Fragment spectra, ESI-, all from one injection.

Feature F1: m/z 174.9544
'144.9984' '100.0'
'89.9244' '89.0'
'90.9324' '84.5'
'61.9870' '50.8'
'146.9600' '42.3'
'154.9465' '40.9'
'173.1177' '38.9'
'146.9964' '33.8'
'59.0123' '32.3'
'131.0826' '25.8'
Reads as inorganic or metal-containing ion. RT 335 s. CE 24.

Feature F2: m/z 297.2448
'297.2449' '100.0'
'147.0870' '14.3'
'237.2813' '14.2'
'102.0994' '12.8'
Ion formula probably C18H33O3-. The spectrum may be mixed. RT 337 s. CE 24.

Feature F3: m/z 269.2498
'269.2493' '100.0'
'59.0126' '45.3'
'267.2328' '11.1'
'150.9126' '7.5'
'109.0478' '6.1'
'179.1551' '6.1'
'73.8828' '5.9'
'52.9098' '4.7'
Ion formula probably C17H33O2-. The spectrum may be mixed. RT 337 s. CE 24.

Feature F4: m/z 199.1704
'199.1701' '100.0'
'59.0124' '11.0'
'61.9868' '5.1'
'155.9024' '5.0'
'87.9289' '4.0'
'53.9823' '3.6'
Ion formula probably C12H23O2-. This scan alone may not settle the call. RT 338 s. CE 24.

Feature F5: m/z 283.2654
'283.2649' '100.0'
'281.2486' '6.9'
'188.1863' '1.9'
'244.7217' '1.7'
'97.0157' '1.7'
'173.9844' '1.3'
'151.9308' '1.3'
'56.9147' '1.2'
Ion formula C18H35O2-; adduct and structure open. RT 340 s. CE 24.

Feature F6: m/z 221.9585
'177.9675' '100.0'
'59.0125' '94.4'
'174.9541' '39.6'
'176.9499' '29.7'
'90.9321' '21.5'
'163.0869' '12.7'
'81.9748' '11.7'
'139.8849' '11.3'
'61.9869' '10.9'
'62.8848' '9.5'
Reads as inorganic or metal-containing ion. RT 341 s. CE 24.

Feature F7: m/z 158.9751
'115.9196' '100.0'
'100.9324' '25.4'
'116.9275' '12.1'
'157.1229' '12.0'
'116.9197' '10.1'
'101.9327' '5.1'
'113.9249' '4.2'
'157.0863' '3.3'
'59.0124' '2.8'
Reads as inorganic or metal-containing ion. RT 342 s. CE 24.

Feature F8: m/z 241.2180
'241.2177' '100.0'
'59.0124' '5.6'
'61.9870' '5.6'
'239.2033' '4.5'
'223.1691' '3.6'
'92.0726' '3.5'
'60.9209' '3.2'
Ion formula probably C15H29O2-. This scan alone may not settle the call. RT 342 s. CE 24.

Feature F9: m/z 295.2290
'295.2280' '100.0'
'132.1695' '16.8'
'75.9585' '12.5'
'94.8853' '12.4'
Ion formula probably C18H31O3-. RT 342 s. CE 24.

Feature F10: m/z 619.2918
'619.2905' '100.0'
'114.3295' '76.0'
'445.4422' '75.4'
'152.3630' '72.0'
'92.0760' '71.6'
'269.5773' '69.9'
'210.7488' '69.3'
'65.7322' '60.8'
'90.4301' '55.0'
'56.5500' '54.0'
Ion formula probably C29H48O12P-. This scan alone may not settle the call. Some main peaks are unassigned, so the spectrum may be mixed. RT 343 s. CE 24.

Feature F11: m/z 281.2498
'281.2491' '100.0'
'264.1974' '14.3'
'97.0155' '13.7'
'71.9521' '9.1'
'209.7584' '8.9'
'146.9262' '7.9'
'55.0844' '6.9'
Ion formula probably C18H33O2-. RT 348 s. CE 24.

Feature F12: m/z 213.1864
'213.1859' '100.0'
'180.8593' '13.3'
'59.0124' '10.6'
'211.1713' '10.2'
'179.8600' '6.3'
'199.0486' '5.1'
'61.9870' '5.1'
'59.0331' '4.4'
Ion formula probably C13H25O2-. This scan alone may not settle the call. RT 348 s. CE 24.

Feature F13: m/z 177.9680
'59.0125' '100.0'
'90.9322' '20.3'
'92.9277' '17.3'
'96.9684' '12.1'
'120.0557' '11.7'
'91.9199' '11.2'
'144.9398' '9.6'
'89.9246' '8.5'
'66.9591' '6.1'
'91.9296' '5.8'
Reads as inorganic or metal-containing ion. RT 348 s. CE 24.

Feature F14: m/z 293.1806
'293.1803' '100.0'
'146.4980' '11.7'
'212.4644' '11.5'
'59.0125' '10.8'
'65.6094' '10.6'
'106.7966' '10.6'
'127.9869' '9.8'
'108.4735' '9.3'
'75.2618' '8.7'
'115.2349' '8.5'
Ion formula probably C14H29O4S-. This scan alone may not settle the call. RT 352 s. CE 24.

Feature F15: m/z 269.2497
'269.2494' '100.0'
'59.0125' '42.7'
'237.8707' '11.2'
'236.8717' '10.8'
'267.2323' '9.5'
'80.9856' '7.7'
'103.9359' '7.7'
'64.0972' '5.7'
Ion C17H33O2-, likely [M-H]- of C17H34O2; structure open. The spectrum may be mixed. RT 358 s. CE 24.

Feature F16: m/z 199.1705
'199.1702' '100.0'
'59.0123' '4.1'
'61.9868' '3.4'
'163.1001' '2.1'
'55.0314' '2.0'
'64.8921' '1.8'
Ion formula probably C12H23O2-. This scan alone may not settle the call. RT 359 s. CE 24.

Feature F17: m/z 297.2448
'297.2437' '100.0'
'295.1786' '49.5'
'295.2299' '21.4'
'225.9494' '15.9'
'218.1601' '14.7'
Ion formula probably C18H33O3-. The spectrum may be mixed. RT 361 s. CE 24.

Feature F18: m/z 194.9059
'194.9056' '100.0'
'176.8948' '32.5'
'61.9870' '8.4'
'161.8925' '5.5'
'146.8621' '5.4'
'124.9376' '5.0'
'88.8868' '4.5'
Reads as inorganic or metal-containing ion. RT 362 s. CE 24.

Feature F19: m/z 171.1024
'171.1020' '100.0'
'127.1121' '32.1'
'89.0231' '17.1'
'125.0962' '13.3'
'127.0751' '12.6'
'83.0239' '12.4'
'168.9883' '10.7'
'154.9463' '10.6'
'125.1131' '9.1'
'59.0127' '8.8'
Losses from the precursor: CO2 to 127.1121, CH2O2 to 125.0962. No formula scored well. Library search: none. The spectrum may be mixed. RT 362 s. CE 24.

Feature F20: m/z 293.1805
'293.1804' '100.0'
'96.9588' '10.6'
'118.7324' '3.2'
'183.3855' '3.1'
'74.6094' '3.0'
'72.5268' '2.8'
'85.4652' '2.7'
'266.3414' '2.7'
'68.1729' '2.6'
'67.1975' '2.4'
Ion formula probably C14H29O4S-. This scan alone may not settle the call. RT 363 s. CE 24.

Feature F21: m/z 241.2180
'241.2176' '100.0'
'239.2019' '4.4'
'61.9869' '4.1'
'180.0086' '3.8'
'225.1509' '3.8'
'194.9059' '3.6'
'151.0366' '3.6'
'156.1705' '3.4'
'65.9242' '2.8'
Ion formula probably C15H29O2-. RT 364 s. CE 24.

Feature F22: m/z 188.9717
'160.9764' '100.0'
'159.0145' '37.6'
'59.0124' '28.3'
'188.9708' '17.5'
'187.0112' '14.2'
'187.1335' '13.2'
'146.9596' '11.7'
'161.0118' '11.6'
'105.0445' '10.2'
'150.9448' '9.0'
Losses from the precursor: CO to 160.9764, C2H2O to 146.9596. No formula scored well. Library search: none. RT 364 s. CE 24.

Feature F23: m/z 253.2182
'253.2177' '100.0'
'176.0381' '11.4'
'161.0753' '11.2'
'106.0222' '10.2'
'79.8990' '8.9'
Ion formula probably C16H29O2-. RT 365 s. CE 24.

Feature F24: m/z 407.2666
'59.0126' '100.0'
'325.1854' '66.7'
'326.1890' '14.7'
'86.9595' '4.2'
Ion formula C20H39O8-; adduct and structure open. This scan alone may not settle the call. RT 366 s. CE 24.

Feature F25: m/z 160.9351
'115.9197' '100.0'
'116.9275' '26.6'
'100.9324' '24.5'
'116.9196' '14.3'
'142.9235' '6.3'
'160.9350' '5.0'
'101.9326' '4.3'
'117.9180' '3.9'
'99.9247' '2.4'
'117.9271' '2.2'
Reads as inorganic or metal-containing ion. RT 366 s. CE 24.

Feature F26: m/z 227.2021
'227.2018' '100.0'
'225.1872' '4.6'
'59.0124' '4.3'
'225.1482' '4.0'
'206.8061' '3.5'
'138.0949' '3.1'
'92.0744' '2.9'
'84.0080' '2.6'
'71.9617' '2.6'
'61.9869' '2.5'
Ion formula C14H27O2-; adduct and structure open. This scan alone may not settle the call. RT 368 s. CE 24.

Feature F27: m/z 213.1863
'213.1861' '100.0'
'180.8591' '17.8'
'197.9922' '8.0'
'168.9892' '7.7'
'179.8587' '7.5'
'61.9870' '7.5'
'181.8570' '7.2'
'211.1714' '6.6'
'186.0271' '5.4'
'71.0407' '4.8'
Ion formula probably C13H25O2-. This scan alone may not settle the call. RT 369 s. CE 24.

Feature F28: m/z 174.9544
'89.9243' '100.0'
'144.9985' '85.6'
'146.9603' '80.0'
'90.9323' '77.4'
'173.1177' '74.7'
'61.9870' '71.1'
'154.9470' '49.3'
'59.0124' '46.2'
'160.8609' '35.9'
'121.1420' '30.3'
Reads as inorganic or metal-containing ion. RT 369 s. CE 24.

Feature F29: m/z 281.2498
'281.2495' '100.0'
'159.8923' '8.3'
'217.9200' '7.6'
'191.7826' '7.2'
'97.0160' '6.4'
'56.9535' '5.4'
Ion formula probably C18H33O2-. RT 370 s. CE 24.

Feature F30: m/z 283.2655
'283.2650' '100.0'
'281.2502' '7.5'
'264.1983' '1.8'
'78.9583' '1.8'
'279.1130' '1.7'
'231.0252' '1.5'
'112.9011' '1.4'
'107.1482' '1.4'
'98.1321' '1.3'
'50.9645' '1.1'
Ion formula probably C18H35O2-. RT 372 s. CE 24.

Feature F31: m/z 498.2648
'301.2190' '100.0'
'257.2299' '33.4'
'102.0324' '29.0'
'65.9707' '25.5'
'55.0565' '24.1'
Tentatively the lipid LPE 20:5 (C25H42NO7P, [M-H]-). RT 376 s. CE 24.

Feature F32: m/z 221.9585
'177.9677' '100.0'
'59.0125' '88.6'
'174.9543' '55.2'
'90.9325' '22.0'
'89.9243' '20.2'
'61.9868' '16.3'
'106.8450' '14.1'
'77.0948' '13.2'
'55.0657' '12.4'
Reads as inorganic or metal-containing ion. RT 376 s. CE 24.

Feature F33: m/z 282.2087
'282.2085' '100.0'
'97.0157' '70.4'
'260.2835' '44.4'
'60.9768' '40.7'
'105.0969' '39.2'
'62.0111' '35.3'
Ion formula probably C16H28NO3-. This scan alone may not settle the call. RT 376 s. CE 24.

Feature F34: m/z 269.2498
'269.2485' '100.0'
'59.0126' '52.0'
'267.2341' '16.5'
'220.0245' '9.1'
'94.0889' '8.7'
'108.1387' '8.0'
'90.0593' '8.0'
Ion formula probably C17H33O2-. The spectrum may be mixed. RT 380 s. CE 24.

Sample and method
Source: Homo sapiens
Mass spectrometer: Thermo Q Exactive Orbitrap
Genotype: IFITM3 overexpression
Strain: THP1
Material: cultured cells
This injection: group: THP1 Oe-IFITM3; chromatography: Reversed phase; ACQUITY UPLC HSS T3 (150 x 2.1mm,1.8um)
Data set: IFN-inducible phospholipid levels govern endosomal antiviral immunity
